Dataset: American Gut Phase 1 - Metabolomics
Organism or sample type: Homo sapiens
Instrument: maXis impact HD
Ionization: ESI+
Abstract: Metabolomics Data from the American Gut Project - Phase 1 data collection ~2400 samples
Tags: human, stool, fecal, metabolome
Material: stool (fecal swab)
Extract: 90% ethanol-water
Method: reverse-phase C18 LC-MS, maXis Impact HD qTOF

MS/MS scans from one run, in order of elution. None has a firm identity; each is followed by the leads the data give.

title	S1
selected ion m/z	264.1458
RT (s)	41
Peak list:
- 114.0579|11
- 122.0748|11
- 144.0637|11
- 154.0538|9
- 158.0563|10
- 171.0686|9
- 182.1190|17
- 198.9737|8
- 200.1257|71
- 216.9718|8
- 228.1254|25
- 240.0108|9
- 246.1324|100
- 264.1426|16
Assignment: Ion formula probably C11H22NO6+. A better scan would help confirm this.

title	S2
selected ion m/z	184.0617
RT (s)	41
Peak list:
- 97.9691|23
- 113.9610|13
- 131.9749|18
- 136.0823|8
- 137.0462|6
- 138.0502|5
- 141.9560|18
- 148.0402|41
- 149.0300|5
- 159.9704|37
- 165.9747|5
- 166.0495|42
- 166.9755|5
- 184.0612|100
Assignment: Neutral losses: 2 H2O to 148.0402.

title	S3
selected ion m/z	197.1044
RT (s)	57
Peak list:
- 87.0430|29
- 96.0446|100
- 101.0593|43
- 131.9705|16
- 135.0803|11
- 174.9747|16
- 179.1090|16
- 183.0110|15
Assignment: Formula candidates: C8H13N4O2+ (score 0.09, explains 61%).

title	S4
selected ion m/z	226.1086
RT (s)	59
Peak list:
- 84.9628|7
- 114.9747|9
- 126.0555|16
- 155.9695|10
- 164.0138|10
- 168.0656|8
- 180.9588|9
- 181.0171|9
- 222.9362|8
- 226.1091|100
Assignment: Ion formula probably C11H16NO4+. A better scan would help confirm this.

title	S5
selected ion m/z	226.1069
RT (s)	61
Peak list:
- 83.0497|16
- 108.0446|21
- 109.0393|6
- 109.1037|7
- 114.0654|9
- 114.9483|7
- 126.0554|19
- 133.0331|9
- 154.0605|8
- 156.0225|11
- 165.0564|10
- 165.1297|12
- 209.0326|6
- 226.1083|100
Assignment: Main product ions: 126.0554 C6H8NO2+, 108.0446 C6H6NO+. Ion formula probably C11H16NO4+.

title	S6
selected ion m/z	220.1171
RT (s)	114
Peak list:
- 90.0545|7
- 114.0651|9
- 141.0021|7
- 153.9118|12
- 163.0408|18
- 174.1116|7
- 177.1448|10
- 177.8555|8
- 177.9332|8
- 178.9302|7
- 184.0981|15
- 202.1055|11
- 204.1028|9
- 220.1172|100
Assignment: Ion formula C9H18NO5+; adduct and structure open. A better scan would help confirm this.

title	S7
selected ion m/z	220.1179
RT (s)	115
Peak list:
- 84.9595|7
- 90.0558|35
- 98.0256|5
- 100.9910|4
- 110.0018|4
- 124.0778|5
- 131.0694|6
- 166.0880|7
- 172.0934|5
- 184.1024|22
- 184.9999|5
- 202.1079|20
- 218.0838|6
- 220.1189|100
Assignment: Main product ions: 202.1079 C9H16NO4+, 90.0558 C3H8NO2+. [M+H]+ of C9H17NO5; a weak lead is pantothenic acid, CC(C)(CO)C(O)C(=O)NCCC(=O)O or something close to it.

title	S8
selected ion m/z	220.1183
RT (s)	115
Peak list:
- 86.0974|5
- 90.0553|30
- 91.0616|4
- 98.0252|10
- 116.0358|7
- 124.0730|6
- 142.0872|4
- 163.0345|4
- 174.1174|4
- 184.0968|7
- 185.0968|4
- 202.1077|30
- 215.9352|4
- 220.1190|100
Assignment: [M+H]+ of C9H17NO5, probably pantothenic acid, CC(C)(CO)C(O)C(=O)NCCC(=O)O. A better scan would help confirm this. Estimated probability 0.86.
Ranked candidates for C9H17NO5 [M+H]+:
- pantothenic acid, CC(C)(CO)C(O)C(=O)NCCC(=O)O (86%)
- other (14%)

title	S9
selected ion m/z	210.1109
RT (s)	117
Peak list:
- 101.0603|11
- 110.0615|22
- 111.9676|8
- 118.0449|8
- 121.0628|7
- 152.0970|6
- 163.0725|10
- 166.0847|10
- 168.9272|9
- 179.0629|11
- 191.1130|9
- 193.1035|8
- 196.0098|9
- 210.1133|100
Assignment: Ion formula probably C11H16NO3+. A better scan would help confirm this.

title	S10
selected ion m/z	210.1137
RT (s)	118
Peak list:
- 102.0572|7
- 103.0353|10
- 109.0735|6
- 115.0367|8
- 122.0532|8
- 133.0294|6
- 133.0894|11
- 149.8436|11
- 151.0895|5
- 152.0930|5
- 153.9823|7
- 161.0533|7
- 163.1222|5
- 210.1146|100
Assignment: Ion formula C11H16NO3+; adduct and structure open. A better scan would help confirm this.

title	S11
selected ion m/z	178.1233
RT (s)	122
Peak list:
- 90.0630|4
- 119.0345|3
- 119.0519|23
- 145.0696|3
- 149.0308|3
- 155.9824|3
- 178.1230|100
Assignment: Ion formula C11H16NO+; adduct and structure open. A better scan would help confirm this.

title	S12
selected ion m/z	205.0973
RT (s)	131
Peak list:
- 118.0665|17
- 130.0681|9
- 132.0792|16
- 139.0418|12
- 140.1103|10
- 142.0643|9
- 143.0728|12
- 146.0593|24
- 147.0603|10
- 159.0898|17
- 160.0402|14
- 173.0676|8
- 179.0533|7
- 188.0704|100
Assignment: Fragments: 188.0704 C11H10NO2+, 160.0402 C9H6NO2+, 118.0665 C8H8N+. [M+H]+ of C11H12N2O2, probably Tryptophan, NC(Cc1c[nH]c2ccccc12)C(=O)O. Likely class: Indoles and derivatives. Estimated probability 0.88.
Ranked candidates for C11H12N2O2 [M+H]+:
- Tryptophan, NC(Cc1c[nH]c2ccccc12)C(=O)O (88%)
- other (12%)

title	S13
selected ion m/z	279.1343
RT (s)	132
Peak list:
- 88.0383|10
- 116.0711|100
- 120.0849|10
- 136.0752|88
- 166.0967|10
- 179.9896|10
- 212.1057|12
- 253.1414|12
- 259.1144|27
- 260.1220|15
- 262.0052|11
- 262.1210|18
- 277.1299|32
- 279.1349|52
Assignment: Assigned ions: 136.0752 C8H10NO+, 116.0711 C5H10NO2+. [M+H]+ of C14H18N2O4; a weak lead is tyrosyl-proline, NC(Cc1ccc(O)cc1)C(=O)N1CCCC1C(=O)O or something close to it. Likely class: Carboxylic acids and derivatives. Estimated probability 0.58.
Ranked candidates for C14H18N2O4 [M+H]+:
- tyrosyl-proline, NC(Cc1ccc(O)cc1)C(=O)N1CCCC1C(=O)O (36%)
- other (64%)

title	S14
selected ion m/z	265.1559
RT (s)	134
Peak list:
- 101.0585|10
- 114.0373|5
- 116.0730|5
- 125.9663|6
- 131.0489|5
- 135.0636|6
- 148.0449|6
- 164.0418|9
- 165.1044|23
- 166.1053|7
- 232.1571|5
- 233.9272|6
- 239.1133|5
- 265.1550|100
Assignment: Ion formula probably C14H21N2O3+. A better scan would help confirm this.

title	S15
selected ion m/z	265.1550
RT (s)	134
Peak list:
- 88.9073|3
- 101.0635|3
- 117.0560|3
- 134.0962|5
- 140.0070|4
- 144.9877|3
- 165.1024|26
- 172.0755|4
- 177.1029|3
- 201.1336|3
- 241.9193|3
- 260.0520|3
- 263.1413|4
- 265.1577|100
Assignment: Formula candidates: C14H21N2O3+ (score 0.16, explains 38%). Fragments with one fitting formula: 134.0962 C9H12N+, 117.0560 C5H9O3+.

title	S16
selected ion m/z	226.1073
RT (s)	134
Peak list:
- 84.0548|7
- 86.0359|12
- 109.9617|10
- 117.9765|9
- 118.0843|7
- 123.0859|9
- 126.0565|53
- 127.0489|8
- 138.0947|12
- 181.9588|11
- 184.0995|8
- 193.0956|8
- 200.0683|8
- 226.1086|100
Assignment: Ion formula probably C11H16NO4+. A better scan would help confirm this.

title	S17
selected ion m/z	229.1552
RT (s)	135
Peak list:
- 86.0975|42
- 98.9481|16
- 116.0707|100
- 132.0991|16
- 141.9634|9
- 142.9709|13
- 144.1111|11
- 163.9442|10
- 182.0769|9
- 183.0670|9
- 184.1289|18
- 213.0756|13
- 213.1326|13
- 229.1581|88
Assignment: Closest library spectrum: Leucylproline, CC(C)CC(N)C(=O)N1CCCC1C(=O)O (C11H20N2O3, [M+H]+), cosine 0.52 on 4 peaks; too weak to name it. Fragments with one fitting formula: 116.0707 C5H10NO2+, 86.0975 C5H12N+. Possible markers: 86.0975 (leucine or isoleucine immonium).

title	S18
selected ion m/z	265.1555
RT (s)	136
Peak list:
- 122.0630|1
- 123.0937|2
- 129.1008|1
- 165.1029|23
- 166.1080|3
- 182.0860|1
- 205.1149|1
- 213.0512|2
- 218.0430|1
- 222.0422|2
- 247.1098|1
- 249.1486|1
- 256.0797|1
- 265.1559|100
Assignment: Ion C14H21N2O3+, likely [M+H]+ of C14H20N2O3; structure open. A better scan would help confirm this. Estimated probability 0.74.

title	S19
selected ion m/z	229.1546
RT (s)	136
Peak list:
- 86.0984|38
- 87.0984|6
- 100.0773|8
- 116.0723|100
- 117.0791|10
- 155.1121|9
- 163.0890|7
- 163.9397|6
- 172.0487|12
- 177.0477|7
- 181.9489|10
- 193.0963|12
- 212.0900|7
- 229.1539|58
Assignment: Ion C11H21N2O3+, likely [M+H]+ of C11H20N2O3; structure open. Much of the strong signal is not assigned to this ion.

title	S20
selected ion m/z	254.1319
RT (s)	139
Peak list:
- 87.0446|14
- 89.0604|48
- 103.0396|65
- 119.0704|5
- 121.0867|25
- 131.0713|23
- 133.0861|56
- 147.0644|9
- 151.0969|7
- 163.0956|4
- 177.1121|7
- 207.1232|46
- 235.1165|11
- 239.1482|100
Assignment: No annotation.

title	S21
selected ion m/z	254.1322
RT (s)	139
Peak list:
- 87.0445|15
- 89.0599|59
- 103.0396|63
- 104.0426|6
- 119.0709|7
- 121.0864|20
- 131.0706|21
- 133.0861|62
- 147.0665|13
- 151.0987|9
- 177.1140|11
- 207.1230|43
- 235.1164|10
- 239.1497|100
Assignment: Unassigned.

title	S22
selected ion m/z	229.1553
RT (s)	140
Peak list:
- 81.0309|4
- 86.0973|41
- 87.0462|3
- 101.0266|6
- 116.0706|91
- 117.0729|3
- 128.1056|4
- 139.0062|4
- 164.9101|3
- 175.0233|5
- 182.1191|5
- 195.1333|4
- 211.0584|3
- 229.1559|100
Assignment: Ion C11H21N2O3+, likely [M+H]+ of C11H20N2O3; structure open. Likely class: Carboxylic acids and derivatives. A better scan would help confirm this. Estimated probability 0.93.
Ranked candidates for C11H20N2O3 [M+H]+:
- H-Ile-Pro-OH, CCC(C)C(N)C(=O)N1CCCC1C(=O)O (17%)
- Leucylproline, CC(C)CC(N)C(=O)N1CCCC1C(=O)O (13%)
- other (70%)

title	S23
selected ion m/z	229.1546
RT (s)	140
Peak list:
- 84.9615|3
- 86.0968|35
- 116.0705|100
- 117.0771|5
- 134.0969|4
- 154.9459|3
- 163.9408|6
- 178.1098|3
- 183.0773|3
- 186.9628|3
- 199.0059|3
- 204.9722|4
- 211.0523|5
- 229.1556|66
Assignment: Ion C11H21N2O3+, likely [M+H]+ of C11H20N2O3; structure open. Likely class: Carboxylic acids and derivatives. A better scan would help confirm this. Estimated probability 0.93.
Ranked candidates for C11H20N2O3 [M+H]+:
- H-Ile-Pro-OH, CCC(C)C(N)C(=O)N1CCCC1C(=O)O (17%)
- Leucylproline, CC(C)CC(N)C(=O)N1CCCC1C(=O)O (13%)
- other (70%)

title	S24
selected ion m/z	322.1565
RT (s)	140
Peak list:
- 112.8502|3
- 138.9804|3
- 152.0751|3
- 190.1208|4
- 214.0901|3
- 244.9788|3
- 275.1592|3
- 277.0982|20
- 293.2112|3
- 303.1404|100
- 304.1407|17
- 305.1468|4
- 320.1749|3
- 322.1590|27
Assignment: Ion formula probably C19H20N3O2+.

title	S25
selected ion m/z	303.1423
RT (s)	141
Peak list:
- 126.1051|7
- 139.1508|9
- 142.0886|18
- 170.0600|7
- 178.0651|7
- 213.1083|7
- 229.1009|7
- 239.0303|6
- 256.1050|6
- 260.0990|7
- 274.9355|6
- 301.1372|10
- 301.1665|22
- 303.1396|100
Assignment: Not annotated.

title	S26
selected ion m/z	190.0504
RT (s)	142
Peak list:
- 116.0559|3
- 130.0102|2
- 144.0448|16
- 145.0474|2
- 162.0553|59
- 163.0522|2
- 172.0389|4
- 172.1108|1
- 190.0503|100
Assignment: Ion C10H8NO3+, likely [M+H]+ of C10H7NO3; structure open. A better scan would help confirm this. Estimated probability 0.91.
Ranked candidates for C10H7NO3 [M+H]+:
- Kynurenic acid, O=C(O)c1cc(=O)c2ccccc2[nH]1 (28%)
- 8-hydroxy-2-quinolinecarboxylic acid, O=C(O)c1ccc2cccc(O)c2n1 (8%)
- other (64%)

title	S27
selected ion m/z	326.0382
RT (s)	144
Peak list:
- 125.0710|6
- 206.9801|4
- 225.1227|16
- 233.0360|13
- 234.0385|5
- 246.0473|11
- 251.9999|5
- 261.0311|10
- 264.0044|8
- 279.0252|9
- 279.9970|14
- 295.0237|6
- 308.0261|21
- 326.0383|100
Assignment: Fragments: 279.9970 C9H6N5O2S2+, 125.0710 C6H9N2O+. Ion formula probably C11H12N5O3S2+.

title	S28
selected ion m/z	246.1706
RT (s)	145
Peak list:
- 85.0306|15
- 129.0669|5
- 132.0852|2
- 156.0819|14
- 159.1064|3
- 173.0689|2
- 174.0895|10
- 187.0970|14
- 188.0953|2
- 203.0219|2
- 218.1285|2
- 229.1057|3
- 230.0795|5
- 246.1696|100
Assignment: Ion formula probably C12H24NO4+. A better scan would help confirm this.

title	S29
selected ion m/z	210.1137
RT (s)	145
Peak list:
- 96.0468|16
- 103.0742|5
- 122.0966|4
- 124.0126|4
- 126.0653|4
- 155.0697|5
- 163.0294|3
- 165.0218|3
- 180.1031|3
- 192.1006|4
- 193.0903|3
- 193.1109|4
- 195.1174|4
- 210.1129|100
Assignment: Ion formula probably C11H16NO3+. A better scan would help confirm this.
